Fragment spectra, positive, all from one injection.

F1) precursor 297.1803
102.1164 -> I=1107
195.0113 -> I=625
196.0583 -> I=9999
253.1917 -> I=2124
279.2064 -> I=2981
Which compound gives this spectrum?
Composition C15H25N2O4+; not identified further. This scan alone may not settle the call. Some main peaks are unassigned, so the spectrum may be mixed. It comes off at 6.4 min.

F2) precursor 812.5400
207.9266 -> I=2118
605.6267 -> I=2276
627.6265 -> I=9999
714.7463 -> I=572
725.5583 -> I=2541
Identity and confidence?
Best ion formula, uncertain: C44H79NO10P+. This scan alone may not settle the call. Some main peaks are unassigned, so the spectrum may be mixed. It comes off at 6.5 min.

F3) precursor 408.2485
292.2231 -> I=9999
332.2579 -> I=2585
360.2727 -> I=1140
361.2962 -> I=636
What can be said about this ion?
Ranked ion formulas (unconfirmed): C21H34N3O5+ (score 0.29, explains 59%). It comes off at 6.7 min.

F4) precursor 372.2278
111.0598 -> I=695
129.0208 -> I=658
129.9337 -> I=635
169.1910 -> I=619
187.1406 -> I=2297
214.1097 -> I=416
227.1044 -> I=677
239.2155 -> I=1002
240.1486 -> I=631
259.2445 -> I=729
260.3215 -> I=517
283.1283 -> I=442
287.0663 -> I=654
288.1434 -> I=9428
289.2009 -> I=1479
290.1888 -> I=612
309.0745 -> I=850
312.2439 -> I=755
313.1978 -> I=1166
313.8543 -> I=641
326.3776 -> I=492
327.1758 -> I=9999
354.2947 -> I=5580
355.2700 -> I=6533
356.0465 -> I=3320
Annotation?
Composition C21H30N3O3+; not identified further. This scan alone may not settle the call. Some main peaks are unassigned, so the spectrum may be mixed. It comes off at 6.8 min.

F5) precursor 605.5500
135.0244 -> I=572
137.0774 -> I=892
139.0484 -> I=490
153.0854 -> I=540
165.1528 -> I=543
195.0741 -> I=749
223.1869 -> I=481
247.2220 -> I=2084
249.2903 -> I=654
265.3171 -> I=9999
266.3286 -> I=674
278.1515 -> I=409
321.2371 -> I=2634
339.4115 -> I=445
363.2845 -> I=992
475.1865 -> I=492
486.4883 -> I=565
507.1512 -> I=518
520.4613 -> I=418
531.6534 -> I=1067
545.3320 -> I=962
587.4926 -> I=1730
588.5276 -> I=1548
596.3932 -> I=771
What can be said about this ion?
Composition C39H73O4+; not identified further. This scan alone may not settle the call. Some main peaks are unassigned, so the spectrum may be mixed. It comes off at 6.9 min.

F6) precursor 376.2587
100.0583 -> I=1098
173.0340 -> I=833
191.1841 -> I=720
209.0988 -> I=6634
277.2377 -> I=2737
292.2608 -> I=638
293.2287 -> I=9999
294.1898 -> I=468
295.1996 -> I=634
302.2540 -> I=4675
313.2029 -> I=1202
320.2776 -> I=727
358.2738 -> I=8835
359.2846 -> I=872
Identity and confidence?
Composition C21H34N3O3+; not identified further. This scan alone may not settle the call. Some main peaks are unassigned, so the spectrum may be mixed. It comes off at 6.9 min.

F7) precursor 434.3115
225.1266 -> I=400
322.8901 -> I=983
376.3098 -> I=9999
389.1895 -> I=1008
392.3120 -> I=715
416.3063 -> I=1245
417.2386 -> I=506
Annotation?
Best ion formula, uncertain: C23H40N5O3+. This scan alone may not settle the call. It comes off at 7.1 min.

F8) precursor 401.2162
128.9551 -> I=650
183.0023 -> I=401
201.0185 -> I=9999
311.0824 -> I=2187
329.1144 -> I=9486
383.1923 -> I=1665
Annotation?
Composition C20H33O8+; not identified further. This scan alone may not settle the call. Some main peaks are unassigned, so the spectrum may be mixed. It comes off at 7.1 min.

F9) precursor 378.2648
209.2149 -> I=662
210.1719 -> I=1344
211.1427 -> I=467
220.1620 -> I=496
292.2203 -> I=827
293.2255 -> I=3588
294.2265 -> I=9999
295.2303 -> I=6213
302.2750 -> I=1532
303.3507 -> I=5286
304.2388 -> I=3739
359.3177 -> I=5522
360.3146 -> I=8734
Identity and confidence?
Best ion formula, uncertain: C23H32N5+. This ion alone may not settle the call. It comes off at 7.2 min.

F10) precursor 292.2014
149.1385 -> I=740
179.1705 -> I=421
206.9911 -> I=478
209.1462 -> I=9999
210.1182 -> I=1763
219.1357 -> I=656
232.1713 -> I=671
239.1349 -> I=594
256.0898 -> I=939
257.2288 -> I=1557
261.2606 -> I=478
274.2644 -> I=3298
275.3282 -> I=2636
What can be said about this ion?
Best ion formula, uncertain: C16H26N3O2+. This scan alone may not settle the call. Some main peaks are unassigned, so the spectrum may be mixed. It comes off at 7.2 min.

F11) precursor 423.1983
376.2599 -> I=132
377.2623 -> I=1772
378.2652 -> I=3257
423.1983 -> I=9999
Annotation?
Composition C20H32NaO8+; not identified further. This ion alone may not settle the call. It comes off at 7.2 min.

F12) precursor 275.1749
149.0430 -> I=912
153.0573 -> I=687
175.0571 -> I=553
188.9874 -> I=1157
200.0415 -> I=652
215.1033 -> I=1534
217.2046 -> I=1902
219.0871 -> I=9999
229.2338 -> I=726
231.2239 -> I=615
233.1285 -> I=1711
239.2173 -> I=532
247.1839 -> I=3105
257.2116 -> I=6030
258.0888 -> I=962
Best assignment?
Best ion formula, uncertain: C16H23N2O2+. This scan alone may not settle the call. Some main peaks are unassigned, so the spectrum may be mixed. It comes off at 7.3 min.

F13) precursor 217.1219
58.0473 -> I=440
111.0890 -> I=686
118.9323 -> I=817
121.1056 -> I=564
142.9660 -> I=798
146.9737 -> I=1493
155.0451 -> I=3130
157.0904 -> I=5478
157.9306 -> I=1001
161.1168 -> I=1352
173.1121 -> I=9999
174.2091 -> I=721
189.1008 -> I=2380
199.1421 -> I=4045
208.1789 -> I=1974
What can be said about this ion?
Best ion formula, uncertain: C14H17O2+. This scan alone may not settle the call. Some main peaks are unassigned, so the spectrum may be mixed. It comes off at 7.5 min.

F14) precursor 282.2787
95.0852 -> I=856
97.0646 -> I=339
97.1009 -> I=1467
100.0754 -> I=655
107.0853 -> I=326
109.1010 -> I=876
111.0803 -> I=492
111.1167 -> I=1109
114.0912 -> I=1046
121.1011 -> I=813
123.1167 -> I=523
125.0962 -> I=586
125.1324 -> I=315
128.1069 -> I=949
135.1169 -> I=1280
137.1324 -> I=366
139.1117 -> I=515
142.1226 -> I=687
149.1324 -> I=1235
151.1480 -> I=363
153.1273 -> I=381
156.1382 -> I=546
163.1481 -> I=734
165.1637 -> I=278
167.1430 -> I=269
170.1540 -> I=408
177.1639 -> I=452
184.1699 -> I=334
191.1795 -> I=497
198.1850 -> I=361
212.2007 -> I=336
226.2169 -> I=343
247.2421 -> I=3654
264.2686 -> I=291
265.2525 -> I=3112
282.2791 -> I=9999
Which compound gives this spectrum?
Tentatively the lipid FA 18:1 amide (C18H35NO, [M+H]+). (p = 0.61). It comes off at 7.6 min.
Assigned peaks: 95.0852 C7H11+ | 97.0646 C6H9O+ | 97.1009 C7H13+ | 100.0754 C5H10NO+ | 107.0853 C8H11+ | 109.1010 C8H13+ | 111.0803 C7H11O+ | 111.1167 C8H15+ | 114.0912 C6H12NO+ | 121.1011 C9H13+ | 123.1167 C9H15+ | 125.0962 C8H13O+ | 125.1324 C9H17+ | 128.1069 C7H14NO+ | 135.1169 C10H15+ | 137.1324 C10H17+ | 139.1117 C9H15O+ | 142.1226 C8H16NO+ | 149.1324 C11H17+ | 151.1480 C11H19+ | 153.1273 C10H17O+ | 156.1382 C9H18NO+ | 165.1637 C12H21+ | 167.1430 C11H19O+ | 170.1540 C10H20NO+ | 184.1699 C11H22NO+ (C7H14 lost) | 198.1850 C12H24NO+ (C6H12 lost) | 212.2007 C13H26NO+ (C5H10 lost) | 226.2169 C14H28NO+ (C4H8 lost) | 247.2421 C18H31+ (H2O + NH3 lost) | 264.2686 C18H34N+ (H2O lost) | 265.2525 C18H33O+ (NH3 lost) | 282.2791 C18H36NO+ precursor

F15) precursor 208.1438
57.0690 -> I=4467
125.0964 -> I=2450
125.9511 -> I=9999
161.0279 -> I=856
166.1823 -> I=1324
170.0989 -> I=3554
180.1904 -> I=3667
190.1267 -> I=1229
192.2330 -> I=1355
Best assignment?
Composition C11H18N3O+; not identified further. This scan alone may not settle the call. Some main peaks are unassigned, so the spectrum may be mixed. It comes off at 7.6 min.

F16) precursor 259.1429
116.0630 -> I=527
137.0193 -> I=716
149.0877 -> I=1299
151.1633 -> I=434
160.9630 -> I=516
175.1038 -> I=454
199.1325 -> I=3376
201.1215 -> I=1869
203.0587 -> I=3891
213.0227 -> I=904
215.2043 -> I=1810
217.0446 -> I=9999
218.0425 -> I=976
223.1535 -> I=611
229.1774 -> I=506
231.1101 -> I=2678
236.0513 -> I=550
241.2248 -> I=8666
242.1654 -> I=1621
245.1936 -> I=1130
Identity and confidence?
Best ion formula, uncertain: C15H19N2O2+. This scan alone may not settle the call. Some main peaks are unassigned, so the spectrum may be mixed. It comes off at 7.9 min.

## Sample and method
Sample origin: Homo sapiens
Instrument: LTQ Orbitrap Velos
Study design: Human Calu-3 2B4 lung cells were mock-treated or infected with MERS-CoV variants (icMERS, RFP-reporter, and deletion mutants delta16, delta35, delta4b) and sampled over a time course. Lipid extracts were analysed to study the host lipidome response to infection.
Run details: treatment: mock infection; material: Calu-3 2B4 cells; method: lipidomics, positive mode; time: 0 hours
Data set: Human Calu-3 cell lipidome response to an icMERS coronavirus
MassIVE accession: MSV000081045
